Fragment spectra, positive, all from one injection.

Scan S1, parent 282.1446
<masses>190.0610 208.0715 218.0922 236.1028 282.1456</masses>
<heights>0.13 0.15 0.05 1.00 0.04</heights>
<annotation>"" "C9H10N3O3+ (C4H10O lost)" "C11H12N3O2+ (C2H8O2 lost)" "C11H14N3O3+ (C2H6O lost)" "precursor"</annotation>
Result: [M+H]+ of C13H19N3O4; best candidate, uncertain: CCOC(=O)C(=CNc1cc(C)nn1C)C(=O)OCC. (p = 0.52). tR 1039 s.
Candidates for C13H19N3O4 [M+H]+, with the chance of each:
  CCOC(=O)C(=CNc1cc(C)nn1C)C(=O)OCC 0.52
  CCOC(=O)C(=CNc1ccnn1CC)C(=O)OCC 0.06
  CCOC(=O)Nc1cc(NC(=O)OCC)c(C)nc1C 0.05
  something else 0.37

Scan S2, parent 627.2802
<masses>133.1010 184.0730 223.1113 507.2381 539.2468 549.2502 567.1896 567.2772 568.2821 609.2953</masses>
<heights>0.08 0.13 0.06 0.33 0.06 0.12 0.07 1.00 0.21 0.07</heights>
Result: Best ion formula, uncertain: C35H39N4O7+. A better scan would help confirm this. tR 1052 s.

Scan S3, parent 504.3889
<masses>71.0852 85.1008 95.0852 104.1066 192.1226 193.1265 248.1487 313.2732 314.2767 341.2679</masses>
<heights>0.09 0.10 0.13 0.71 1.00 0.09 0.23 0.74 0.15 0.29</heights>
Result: Tentative formulas, best first: C27H54NO7+ 0.82. If C27H54NO7+: fragment formulas: 341.2679 C20H37O4+, 313.2732 C19H37O3+, 248.1487 C11H22NO5+, 192.1226 C8H18NO4+, 95.0852 C7H11+, 85.1008 C6H13+, 71.0852 C5H11+. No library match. tR 1054 s.

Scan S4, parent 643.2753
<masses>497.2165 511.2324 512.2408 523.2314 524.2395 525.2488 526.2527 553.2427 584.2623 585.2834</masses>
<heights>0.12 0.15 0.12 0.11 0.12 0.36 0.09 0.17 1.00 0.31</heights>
<annotation>"" "" "" "C30H35O8+" "C28H34N3O7+" "" "" "C32H33N4O5+ (C3H6O3 lost)" "" "C34H39N3O6+•"</annotation>
Result: Likely formula C35H38N4O8 ([M+H]+, ion C35H39N4O8+). Likely class: Tetrapyrroles and derivatives. (p = 0.76). tR 1059 s.

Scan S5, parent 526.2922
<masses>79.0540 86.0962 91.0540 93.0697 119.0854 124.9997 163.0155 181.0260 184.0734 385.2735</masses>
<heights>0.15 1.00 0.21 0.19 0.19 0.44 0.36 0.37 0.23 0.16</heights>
<annotation>"C6H7+" "C5H12N+" "C7H7+" "C7H9+" "C9H11+" "C2H6O4P+" "C5H8O4P+" "C5H10O5P+" "C5H15NO4P+" "C25H37O3+"</annotation>
Result: Best ion formula, uncertain: C27H45NO7P+. Likely class: Glycerophospholipids. (p = 0.78). tR 1063 s.

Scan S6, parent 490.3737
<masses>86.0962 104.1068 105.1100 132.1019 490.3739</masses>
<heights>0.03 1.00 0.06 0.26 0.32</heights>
<annotation>"" "C5H14NO+" "" "C6H14NO2+" "precursor"</annotation>
Result: Likely LDGCC 16:0, CCCCCCCCCCCCCCCC(=O)OCC(O)COC(OCC[N+](C)(C)C)C(=O)[O-] or a close isomer (C26H51NO7, [M+H]+). (p = 0.84). tR 1066 s.
Candidates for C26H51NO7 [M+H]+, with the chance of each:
  LDGCC 16:0, CCCCCCCCCCCCCCCC(=O)OCC(O)COC(OCC[N+](C)(C)C)C(=O)[O-] 0.84
  something else 0.16

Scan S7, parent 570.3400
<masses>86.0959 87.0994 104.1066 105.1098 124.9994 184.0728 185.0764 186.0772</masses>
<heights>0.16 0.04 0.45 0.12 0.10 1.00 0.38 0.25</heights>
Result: Small ions: 104.1066 C5H14NO+, 86.0959 C5H12N+. No formula scored well. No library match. tR 1074 s.

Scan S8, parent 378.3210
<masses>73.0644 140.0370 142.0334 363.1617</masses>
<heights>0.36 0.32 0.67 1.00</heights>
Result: Composition C20H44NO5+; not identified further. A better scan would help confirm this. tR 1080 s.

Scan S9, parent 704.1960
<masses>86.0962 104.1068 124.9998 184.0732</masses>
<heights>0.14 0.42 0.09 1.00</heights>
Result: Small ions: 104.1068 C5H14NO+, 86.0962 C5H12N+. No formula scored well. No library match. tR 1082 s.

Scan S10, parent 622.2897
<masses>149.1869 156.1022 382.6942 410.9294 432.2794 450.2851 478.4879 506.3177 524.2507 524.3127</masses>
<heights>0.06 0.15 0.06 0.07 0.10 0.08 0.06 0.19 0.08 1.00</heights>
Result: Losses from the precursor: H3PO4 to 524.3127. Small ions: 156.1022 C8H14NO2+. No formula scored well. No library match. tR 1086 s.

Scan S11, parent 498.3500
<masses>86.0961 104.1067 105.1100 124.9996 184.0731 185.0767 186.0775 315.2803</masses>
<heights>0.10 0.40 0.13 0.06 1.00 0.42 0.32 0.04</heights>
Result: Small ions: 104.1067 C5H14NO+, 86.0961 C5H12N+. No formula scored well. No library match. tR 1094 s.

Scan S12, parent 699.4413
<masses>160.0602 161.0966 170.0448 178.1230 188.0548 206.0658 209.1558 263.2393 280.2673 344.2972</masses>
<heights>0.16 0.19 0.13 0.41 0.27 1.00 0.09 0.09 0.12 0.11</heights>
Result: Small ions: 170.0448 C7H8NO4+, 160.0602 C6H10NO4+. No formula scored well. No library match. tR 1096 s.

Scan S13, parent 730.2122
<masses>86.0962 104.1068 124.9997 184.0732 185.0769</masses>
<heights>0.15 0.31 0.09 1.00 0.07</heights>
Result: Small ions: 104.1068 C5H14NO+, 86.0962 C5H12N+. No formula scored well. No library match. tR 1100 s.

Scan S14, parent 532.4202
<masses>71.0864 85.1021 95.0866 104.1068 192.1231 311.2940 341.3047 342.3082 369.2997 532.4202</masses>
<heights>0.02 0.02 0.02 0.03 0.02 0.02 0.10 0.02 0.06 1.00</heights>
<annotation>"C5H11+" "" "" "" "C8H18NO4+" "C20H39O2+" "C21H41O3+" "" "C22H41O4+" "precursor"</annotation>
Result: Best ion formula, uncertain: C29H58NO7+. The call may need more than this one scan. (p = 0.53). tR 1112 s.

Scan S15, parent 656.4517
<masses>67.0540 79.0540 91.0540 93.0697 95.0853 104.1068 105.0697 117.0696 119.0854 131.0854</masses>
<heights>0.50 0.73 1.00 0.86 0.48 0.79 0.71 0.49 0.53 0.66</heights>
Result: Tentative formulas, best first: C39H62NO7+ 0.82. If right, neutral C39H61NO7, [M+H]+. If C39H62NO7+: peaks explained: 131.0854 C10H11+, 119.0854 C9H11+, 117.0696 C9H9+, 105.0697 C8H9+, 104.1068 C5H14NO+, 95.0853 C7H11+, 93.0697 C7H9+, 91.0540 C7H7+, 79.0540 C6H7+, 67.0540 C5H7+. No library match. tR 1116 s.

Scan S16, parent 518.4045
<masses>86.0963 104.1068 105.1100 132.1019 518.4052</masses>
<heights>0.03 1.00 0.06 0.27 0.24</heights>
<annotation>"" "C5H14NO+" "" "C6H14NO2+" "precursor"</annotation>
Result: Best ion formula, uncertain: C28H56NO7+. (p = 0.88). tR 1119 s.

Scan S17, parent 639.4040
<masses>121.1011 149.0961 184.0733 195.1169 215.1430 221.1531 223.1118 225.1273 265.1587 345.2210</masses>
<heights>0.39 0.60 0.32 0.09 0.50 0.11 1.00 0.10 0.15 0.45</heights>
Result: Tentative formulas, best first: C42H55O5+ 0.76. If right, neutral C42H54O5, [M+H]+. If C42H55O5+: peaks explained: 345.2210 C25H29O+, 265.1587 C19H21O+, 225.1273 C16H17O+, 223.1118 C16H15O+, 221.1531 C14H21O2+, 215.1430 C15H19O+, 195.1169 C15H15+, 149.0961 C10H13O+, 121.1011 C9H13+. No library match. tR 1123 s.

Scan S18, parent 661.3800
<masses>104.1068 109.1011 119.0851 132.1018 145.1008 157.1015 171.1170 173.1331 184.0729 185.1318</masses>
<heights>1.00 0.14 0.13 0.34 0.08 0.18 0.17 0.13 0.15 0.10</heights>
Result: Small ions: 171.1170 C13H15+, 145.1008 C11H13+, 132.1018 C6H14NO2+, 119.0851 C9H11+, 109.1011 C8H13+, 104.1068 C5H14NO+. No formula scored well. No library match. tR 1142 s.

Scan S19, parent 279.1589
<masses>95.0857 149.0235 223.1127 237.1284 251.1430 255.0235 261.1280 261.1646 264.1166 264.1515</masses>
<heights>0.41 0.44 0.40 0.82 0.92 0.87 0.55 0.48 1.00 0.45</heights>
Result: Likely formula C16H22O4 ([M+H]+, ion C16H23O4+). tR 1155 s.

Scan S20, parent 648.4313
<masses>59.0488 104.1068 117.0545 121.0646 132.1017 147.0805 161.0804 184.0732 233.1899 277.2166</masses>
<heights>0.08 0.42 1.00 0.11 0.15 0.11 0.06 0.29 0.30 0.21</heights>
<annotation>"C3H7O+" "" "C5H9O3+" "C8H9O+" "" "C10H11O+" "C7H13O4+" "C9H12O4+•" "C16H25O+" "C18H29O2+"</annotation>
Result: Composition C33H62NO11+; not identified further. Likely class: Benzene and substituted derivatives. A better scan would help confirm this. (p = 0.98). tR 1174 s.

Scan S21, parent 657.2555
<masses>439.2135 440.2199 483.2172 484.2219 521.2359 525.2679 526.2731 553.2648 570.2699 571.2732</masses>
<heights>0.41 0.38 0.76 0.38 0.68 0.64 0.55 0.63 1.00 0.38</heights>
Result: Composition C35H37N4O9+; not identified further. A better scan would help confirm this. tR 1178 s.

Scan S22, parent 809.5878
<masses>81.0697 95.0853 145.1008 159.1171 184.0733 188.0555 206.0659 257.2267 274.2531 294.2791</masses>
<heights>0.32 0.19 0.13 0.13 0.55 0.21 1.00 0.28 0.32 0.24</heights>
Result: Small ions: 159.1171 C12H15+, 145.1008 C11H13+, 95.0853 C7H11+, 81.0697 C6H9+. No formula scored well. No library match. tR 1181 s.

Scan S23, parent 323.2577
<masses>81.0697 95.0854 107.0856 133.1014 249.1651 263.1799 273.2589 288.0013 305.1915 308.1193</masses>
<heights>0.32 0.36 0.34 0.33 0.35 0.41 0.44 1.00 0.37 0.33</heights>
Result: Best ion formula, uncertain: C20H35O3+. tR 1188 s.

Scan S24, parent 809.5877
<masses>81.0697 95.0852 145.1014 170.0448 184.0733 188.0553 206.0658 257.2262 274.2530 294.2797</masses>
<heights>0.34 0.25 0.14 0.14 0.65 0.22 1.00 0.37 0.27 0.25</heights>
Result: Small ions: 170.0448 C7H8NO4+, 145.1014 C11H13+, 95.0852 C7H11+, 81.0697 C6H9+. No formula scored well. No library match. tR 1196 s.

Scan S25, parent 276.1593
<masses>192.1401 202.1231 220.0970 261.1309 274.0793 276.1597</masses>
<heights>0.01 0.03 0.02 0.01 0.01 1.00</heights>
<annotation>"" "C13H16NO+ (C3H6O2 lost)" "C12H14NO3+ (C4H8 lost)" "" "" "precursor"</annotation>
Result: Likely formula C16H21NO3 ([M+H]+, ion C16H22NO3+). (p = 0.88). tR 1200 s.

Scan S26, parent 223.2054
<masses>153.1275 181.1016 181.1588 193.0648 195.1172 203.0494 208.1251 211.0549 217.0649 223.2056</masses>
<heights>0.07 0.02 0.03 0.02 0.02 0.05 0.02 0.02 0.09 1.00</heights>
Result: Composition C15H27O+; not identified further. A better scan would help confirm this. tR 1203 s.

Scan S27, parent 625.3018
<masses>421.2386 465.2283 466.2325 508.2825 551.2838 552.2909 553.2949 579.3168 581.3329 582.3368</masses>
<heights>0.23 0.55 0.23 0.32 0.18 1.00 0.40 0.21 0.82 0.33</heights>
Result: Composition C36H41N4O6+; not identified further. A better scan would help confirm this. tR 1208 s.

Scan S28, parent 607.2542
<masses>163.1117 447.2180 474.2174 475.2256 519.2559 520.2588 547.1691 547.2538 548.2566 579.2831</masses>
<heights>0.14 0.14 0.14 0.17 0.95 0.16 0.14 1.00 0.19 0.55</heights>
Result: Best ion formula, uncertain: C35H35N4O6+. tR 1222 s.

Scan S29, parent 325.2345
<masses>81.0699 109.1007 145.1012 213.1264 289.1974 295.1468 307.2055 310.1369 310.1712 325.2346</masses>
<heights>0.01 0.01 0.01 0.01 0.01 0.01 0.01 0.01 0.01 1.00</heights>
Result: Best ion formula, uncertain: C17H34NaO4+. A better scan would help confirm this. tR 1229 s.

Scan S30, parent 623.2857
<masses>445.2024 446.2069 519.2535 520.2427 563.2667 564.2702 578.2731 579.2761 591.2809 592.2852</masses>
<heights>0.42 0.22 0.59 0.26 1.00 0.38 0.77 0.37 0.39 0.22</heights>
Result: Best ion formula, uncertain: C36H39N4O6+. tR 1230 s.

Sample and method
Source given for the study: environmental samples
Instrument: Q Exactive
Preparation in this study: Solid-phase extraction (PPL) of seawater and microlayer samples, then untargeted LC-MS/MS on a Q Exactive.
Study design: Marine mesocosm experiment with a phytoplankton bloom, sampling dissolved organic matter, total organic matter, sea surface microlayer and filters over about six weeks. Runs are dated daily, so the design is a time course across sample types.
Extract: solid-phase extraction (PPL)
Material: total organic matter
Setting: seaspray mesocosm
Dataset: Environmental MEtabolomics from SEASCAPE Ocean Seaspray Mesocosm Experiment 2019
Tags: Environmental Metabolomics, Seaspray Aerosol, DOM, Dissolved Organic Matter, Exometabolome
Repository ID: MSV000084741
